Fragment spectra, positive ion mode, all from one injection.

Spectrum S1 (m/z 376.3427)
	376.3448: 100 "precursor"
	103.0394: 35 "C4H7O3+"
	300.2902: 33 "C18H38NO2+ (C3H8O2 lost)"
	314.3058: 33 "C19H40NO2+ (C2H6O2 lost)"
	270.2797: 28 "C17H36NO+ (C4H10O3 lost)"
	59.0612: 24
	286.9985: 23
	70.0660: 23 "C4H8N+"
	146.1180: 20 "C7H16NO2+"
	314.2713: 12 "C18H36NO3+ (C3H10O lost)"
	57.0707: 11 "C4H9+"
	80.9488: 9
	72.0525: 6
	132.1025: 6 "C6H14NO2+"
ID: Ion C21H46NO4+, likely [M+H]+ of C21H45NO4; structure open. This scan alone may not settle the call. Retention time: 153 s.
Candidates for C21H45NO4 [M+H]+, with the chance of each: CCCCCCCCCCCCCN(CCOCCO)CCOCCO (in silico) (16%) | not listed (84%)

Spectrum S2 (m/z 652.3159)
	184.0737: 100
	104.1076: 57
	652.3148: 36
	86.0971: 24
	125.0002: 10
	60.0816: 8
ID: Small ions: 104.1076 C5H14NO+, 86.0971 C5H12N+, 60.0816 C3H10N+. Commonly read as 104.1076 (choline), though other structures fit. No formula scored well. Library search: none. Retention time: 154 s.

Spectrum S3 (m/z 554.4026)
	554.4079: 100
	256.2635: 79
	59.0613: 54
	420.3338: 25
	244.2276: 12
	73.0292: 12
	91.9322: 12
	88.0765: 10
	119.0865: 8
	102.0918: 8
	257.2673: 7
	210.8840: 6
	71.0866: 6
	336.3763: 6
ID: Small ions: 119.0865 C9H11+, 88.0765 C4H10NO+, 73.0292 C3H5O2+, 71.0866 C5H11+, 59.0613 C2H7N2+. No formula scored well. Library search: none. Retention time: 154 s.

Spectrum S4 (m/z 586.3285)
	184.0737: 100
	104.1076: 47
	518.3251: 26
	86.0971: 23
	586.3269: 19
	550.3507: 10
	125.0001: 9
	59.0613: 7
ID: Small ions: 104.1076 C5H14NO+, 86.0971 C5H12N+, 59.0613 C2H7N2+. Commonly read as 104.1076 (choline), though other structures fit. No formula scored well. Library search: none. Retention time: 155 s.

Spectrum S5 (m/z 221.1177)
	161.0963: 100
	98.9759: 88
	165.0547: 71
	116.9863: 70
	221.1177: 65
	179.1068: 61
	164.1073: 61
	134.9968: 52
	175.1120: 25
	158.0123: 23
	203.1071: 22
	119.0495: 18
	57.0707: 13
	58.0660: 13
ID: Ion C13H17O3+, likely [M+H]+ of C13H16O3; structure open. Retention time: 155 s.

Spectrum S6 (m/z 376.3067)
	376.3047: 100 "precursor"
	300.2903: 57 "C18H38NO2+ (C2H4O3 lost)"
	103.0396: 52 "C4H7O3+"
	314.2679: 18 "C18H36NO3+ (C2H6O2 lost)"
	70.0658: 12 "C4H8N+"
	132.1021: 10 "C6H14NO2+"
	286.9972: 8
	146.1176: 7 "C7H16NO2+"
	57.0707: 4 "C4H9+"
	91.9341: 4
	301.2914: 4
	314.3030: 4
	71.0863: 3 "C5H11+"
	59.0611: 3
ID: Ion C20H42NO5+, likely [M+H]+ of C20H41NO5; structure open. Retention time: 156 s.

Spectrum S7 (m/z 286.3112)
	286.3108: 100 "precursor"
	230.2480: 48 "C14H32NO+ (C4H8 lost)"
	212.2375: 9 "C14H30N+ (C4H10O lost)"
	62.0609: 5 "C2H8NO+"
	231.2516: 4
	57.0707: 4 "C4H9+"
	113.0601: 3
	71.0863: 3 "C5H11+"
ID: Best ion formula, uncertain: C18H40NO+. Retention time: 158 s.

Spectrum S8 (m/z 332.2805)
	332.2801: 100 "precursor"
	256.2636: 79 "C16H34NO+ (C2H4O3 lost)"
	88.0764: 27 "C4H10NO+"
	103.0396: 25 "C4H7O3+"
	102.0919: 16 "C5H12NO+"
	70.0659: 13 "C4H8N+"
	257.2668: 10
	270.2796: 7 "C17H36NO+ (CH2O3 lost)"
	57.0708: 5 "C4H9+"
	91.9289: 3
	91.9344: 2
ID: Best ion formula, uncertain: C18H38NO4+. Retention time: 160 s.

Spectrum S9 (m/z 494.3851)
	494.3848: 100 "precursor"
	200.2013: 76 "C12H26NO+"
	59.0613: 28
	321.2070: 18 "C19H29O4+ (C10H23NO lost)"
	88.0763: 10 "C4H10NO+"
	99.0447: 10 "C5H7O2+"
	102.0918: 9 "C5H12NO+"
	91.9323: 8
	54.9321: 4
	71.0863: 4 "C5H11+"
	88.1126: 4 "C5H14N+"
	70.0658: 4 "C4H8N+"
	265.1428: 4 "C15H21O4+"
	201.2044: 3
ID: Best ion formula, uncertain: C29H52NO5+. This scan alone may not settle the call. Retention time: 160 s.

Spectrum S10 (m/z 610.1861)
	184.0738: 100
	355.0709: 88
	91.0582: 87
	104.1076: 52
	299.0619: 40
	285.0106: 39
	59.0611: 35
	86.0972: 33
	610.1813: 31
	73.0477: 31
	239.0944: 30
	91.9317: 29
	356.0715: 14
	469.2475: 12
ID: Reads as siloxane background ion. This scan alone may not settle the call. Retention time: 161 s.

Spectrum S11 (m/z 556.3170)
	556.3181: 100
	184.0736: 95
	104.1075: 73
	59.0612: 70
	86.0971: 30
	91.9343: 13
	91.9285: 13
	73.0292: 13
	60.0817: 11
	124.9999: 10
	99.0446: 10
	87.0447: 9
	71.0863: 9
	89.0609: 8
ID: Small ions: 104.1075 C5H14NO+, 89.0609 C4H9O2+, 87.0447 C4H7O2+, 86.0971 C5H12N+, 73.0292 C3H5O2+, 71.0863 C5H11+, 60.0817 C3H10N+, 59.0612 C2H7N2+. Commonly read as 104.1075 (choline), though other structures fit. No formula scored well. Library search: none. Retention time: 161 s.

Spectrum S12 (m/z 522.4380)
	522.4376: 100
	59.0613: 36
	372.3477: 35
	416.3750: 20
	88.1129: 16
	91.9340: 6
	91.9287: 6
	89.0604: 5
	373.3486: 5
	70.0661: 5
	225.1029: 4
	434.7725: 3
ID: Small ions: 89.0604 C4H9O2+, 88.1129 C5H14N+, 70.0661 C4H8N+, 59.0613 C2H7N2+. No formula scored well. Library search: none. Retention time: 162 s.

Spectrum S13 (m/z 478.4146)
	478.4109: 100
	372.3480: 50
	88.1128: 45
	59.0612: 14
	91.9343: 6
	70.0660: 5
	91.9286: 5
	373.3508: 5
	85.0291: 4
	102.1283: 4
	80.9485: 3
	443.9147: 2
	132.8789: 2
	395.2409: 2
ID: Small ions: 102.1283 C6H16N+, 88.1128 C5H14N+, 85.0291 C4H5O2+, 70.0660 C4H8N+, 59.0612 C2H7N2+. No formula scored well. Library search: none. Retention time: 162 s.

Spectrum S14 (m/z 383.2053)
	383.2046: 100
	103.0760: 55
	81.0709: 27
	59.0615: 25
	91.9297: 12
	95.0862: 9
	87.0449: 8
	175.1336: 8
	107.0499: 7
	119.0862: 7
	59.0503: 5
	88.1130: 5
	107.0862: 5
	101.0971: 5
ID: Small ions: 119.0862 C9H11+, 107.0862 C8H11+, 95.0862 C7H11+, 88.1130 C5H14N+, 87.0449 C4H7O2+, 81.0709 C6H9+, 59.0615 C2H7N2+, 59.0503 C3H7O+. No formula scored well. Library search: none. Retention time: 163 s.

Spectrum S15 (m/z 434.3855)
	434.3846: 100 "precursor"
	328.3216: 39 "C20H42NO2+ (C4H10O3 lost)"
	372.3479: 17 "C22H46NO3+ (C2H6O2 lost)"
	119.0861: 10 "C9H11+"
	70.0659: 9 "C4H8N+"
	146.1181: 7 "C7H16NO2+"
	132.1021: 7 "C6H14NO2+"
	329.3237: 5
	120.0888: 5
	59.0612: 3
	135.0807: 3 "C9H11O+"
	91.9304: 3
	373.3515: 3
	240.2689: 3 "C16H34N+ (C8H18O5 lost)"
ID: Best ion formula, uncertain: C24H52NO5+. Retention time: 164 s.
Candidates for C24H51NO5 [M+H]+, with the chance of each: CCCCCCCCCCCCCCN(CCOCCO)CCOCCOCCO (in silico) (22%) | not listed (78%)

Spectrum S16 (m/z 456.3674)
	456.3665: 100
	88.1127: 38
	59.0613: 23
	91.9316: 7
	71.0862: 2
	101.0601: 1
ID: Small ions: 88.1127 C5H14N+, 59.0613 C2H7N2+. No formula scored well. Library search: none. Retention time: 165 s.

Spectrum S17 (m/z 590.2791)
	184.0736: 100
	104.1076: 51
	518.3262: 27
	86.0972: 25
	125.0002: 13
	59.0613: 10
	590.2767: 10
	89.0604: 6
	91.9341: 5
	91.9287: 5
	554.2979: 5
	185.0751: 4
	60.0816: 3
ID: Formula candidates: C32H45KN3O3S+, score 0.62. Top candidate: [M+K]+ of C32H45N3O3S. Assuming C32H45KN3O3S+: peaks explained: 125.0002 C4H6KO2+, 104.1076 C5H14NO+, 86.0972 C5H12N+, 59.0613 C2H7N2+. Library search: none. Retention time: 165 s.

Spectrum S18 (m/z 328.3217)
	328.3213: 100 "precursor"
	132.1024: 16 "C6H14NO2+ (C14H28 lost)"
	114.0919: 8 "C6H12NO+"
	91.9331: 5
	57.0707: 4 "C4H9+"
	71.0863: 4 "C5H11+"
	98.9846: 2
	129.0186: 2
	59.0612: 2
	70.0660: 2 "C4H8N+"
	85.1021: 2 "C6H13+"
	256.2638: 1 "C16H34NO+ (C4H8O lost)"
	133.1060: 1
	99.0443: 1 "C5H7O2+"
ID: Best ion formula, uncertain: C20H42NO2+. Retention time: 166 s.

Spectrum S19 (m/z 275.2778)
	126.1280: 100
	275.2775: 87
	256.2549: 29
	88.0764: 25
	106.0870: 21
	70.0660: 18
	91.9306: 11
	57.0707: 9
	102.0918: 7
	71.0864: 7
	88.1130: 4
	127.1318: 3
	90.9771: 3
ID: Small ions: 71.0864 C5H11+, 70.0660 C4H8N+, 57.0707 C4H9+. Commonly read as 70.0660 (proline immonium), though other structures fit. No formula scored well. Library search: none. Retention time: 168 s.

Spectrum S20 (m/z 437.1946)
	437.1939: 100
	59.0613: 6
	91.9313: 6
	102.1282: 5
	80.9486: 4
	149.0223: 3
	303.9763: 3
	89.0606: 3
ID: Best ion formula, uncertain: C24H30NaO6+. This scan alone may not settle the call. Retention time: 169 s.

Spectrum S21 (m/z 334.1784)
	120.0579: 100 "C5H11ClN+"
	334.1782: 31 "precursor"
	123.1172: 16 "C9H15+"
	81.0707: 8 "C6H9+"
	115.0395: 4
ID: Ion C16H29ClNO4+, likely [M+H]+ of C16H28ClNO4; structure open. Retention time: 169 s.
Candidates for C16H28ClNO4 [M+H]+, with the chance of each: CC1(C)CC(OC(=O)CCCC(=O)O)CC(C)(C)N1CCCl (in silico) (14%) | not listed (86%)

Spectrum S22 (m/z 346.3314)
	346.3317: 100 "precursor"
	284.2950: 42 "C18H38NO+ (C2H6O2 lost)"
	88.0764: 16 "C4H10NO+"
	102.0919: 10 "C5H12NO+"
	70.0659: 8 "C4H8N+"
	285.2986: 4
	328.3218: 3 "C20H42NO2+ (H2O lost)"
	57.0707: 2 "C4H9+"
	71.0864: 2 "C5H11+"
ID: Tentatively 2-[2-(2-hydroxyethoxy)ethyl-tetradecylamino]ethanol, CCCCCCCCCCCCCCN(CCO)CCOCCO or a related isomer (C20H43NO3, [M+H]+). Retention time: 170 s.
Candidates for C20H43NO3 [M+H]+, with the chance of each: 2-[2-(2-hydroxyethoxy)ethyl-tetradecylamino]ethanol, CCCCCCCCCCCCCCN(CCO)CCOCCO (54%) | not listed (46%)

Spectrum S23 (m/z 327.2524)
	327.2530: 100 "precursor"
	95.0862: 81 "C7H11+"
	81.0707: 72 "C6H9+"
	109.1017: 44 "C8H13+"
	91.9335: 39
	132.1023: 36
	98.9850: 35
	59.0612: 33
	83.0862: 32 "C6H11+"
	67.0550: 32 "C5H7+"
	69.0706: 19 "C5H9+"
	103.0755: 11 "C5H11O2+"
	57.0709: 10 "C4H9+"
	114.0918: 9
ID: Ion C19H35O4+, likely [M+H]+ of C19H34O4; structure open. Retention time: 170 s.

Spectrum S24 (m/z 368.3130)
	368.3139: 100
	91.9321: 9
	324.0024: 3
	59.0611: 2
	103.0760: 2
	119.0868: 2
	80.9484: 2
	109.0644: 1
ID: Ion formula C20H43NNaO3+; adduct and structure open. Another ion of the same compound would help confirm this. Retention time: 172 s.

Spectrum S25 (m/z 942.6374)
	89.0604: 100 "C4H9O2+"
	942.6362: 71 "precursor"
	133.0864: 44 "C6H13O3+"
	91.9323: 37
	87.0447: 33 "C4H7O2+"
	291.2323: 26 "C19H31O2+"
	71.0862: 14 "C5H11+"
	85.1017: 10 "C6H13+"
	247.2054: 9 "C17H27O+"
	467.2910: 8
	131.0708: 7 "C6H11O3+"
	164.1855: 7
	582.9986: 7
	540.9360: 6
ID: Tentatively CCCCCCCCCc1ccc(OCCOCCOCCOCCOCCOCCOCCOCCOCCOCCOCCOCCOCCOCCOCCOCCO)cc1 or a related isomer (C47H88O17, [M+NH4]+). Retention time: 173 s.
Candidates for C47H88O17 [M+NH4]+, with the chance of each: CCCCCCCCCc1ccc(OCCOCCOCCOCCOCCOCCOCCOCCOCCOCCOCCOCCOCCOCCOCCOCCO)cc1 (37%) | CCCCCCC(C)(C)c1ccc(OCCOCCOCCOCCOCCOCCOCCOCCOCCOCCOCCOCCOCCOCCOCCOCCO)cc1 (7%) | CCCCCC(C)(CC)c1ccc(OCCOCCOCCOCCOCCOCCOCCOCCOCCOCCOCCOCCOCCOCCOCCOCCO)cc1 (6%) | CCCC(C)(CC(C)C)c1ccc(OCCOCCOCCOCCOCCOCCOCCOCCOCCOCCOCCOCCOCCOCCOCCOCCO)cc1 (6%) | not listed (44%)

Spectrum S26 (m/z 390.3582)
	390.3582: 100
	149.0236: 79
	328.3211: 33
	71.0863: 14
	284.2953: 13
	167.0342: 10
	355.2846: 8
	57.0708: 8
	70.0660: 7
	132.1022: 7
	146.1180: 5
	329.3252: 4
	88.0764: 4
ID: Ion formula C22H48NO4+; adduct and structure open. Retention time: 176 s.

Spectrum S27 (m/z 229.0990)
	173.0364: 100 "C7H10O3P+ (C4H8 lost)"
	95.0499: 24
	95.0861: 20 "C7H11+ (C4H7O3P lost)"
	57.0707: 19 "C4H9+ (C7H9O3P lost)"
	109.1017: 17 "C8H13+ (C3H5O3P lost)"
	84.9603: 7
	91.9335: 6
	229.0998: 6 "precursor"
	91.0549: 6 "C7H7+ (C4H11O3P lost)"
	83.0862: 5 "C6H11+ (C5H7O3P lost)"
	175.1484: 5
	174.0406: 4
	81.0708: 4 "C6H9+ (C5H9O3P lost)"
	186.0586: 4
ID: Ion C11H18O3P+, likely [M+H]+ of C11H17O3P; structure open. Likely class: Benzene and substituted derivatives. Retention time: 177 s.
Candidates for C11H17O3P [M+H]+, with the chance of each: (4-tert-butylphenoxy)-methylphosphinic acid, CC(C)(C)c1ccc(OP(C)(=O)O)cc1 (10%) | [butoxy(methyl)phosphoryl]oxybenzene, CCCCOP(C)(=O)Oc1ccccc1 (5%) | not listed (85%)

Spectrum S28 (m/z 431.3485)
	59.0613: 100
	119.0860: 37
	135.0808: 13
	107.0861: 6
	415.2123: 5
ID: Formula candidates: C23H47N2O5+, score 0.78. Top candidate: [M+H]+ of C23H46N2O5. Assuming C23H47N2O5+: main product ions: 135.0808 C9H11O+, 119.0860 C9H11+, 107.0861 C8H11+, 59.0613 C2H7N2+. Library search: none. Retention time: 178 s.

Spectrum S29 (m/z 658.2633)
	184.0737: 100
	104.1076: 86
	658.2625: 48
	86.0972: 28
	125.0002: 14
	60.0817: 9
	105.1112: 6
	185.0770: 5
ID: Small ions: 104.1076 C5H14NO+, 86.0972 C5H12N+, 60.0817 C3H10N+. Commonly read as 104.1076 (choline), though other structures fit. No formula scored well. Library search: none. Retention time: 179 s.

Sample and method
Species: Homo sapiens
MS platform: Q-Exactive
Preparation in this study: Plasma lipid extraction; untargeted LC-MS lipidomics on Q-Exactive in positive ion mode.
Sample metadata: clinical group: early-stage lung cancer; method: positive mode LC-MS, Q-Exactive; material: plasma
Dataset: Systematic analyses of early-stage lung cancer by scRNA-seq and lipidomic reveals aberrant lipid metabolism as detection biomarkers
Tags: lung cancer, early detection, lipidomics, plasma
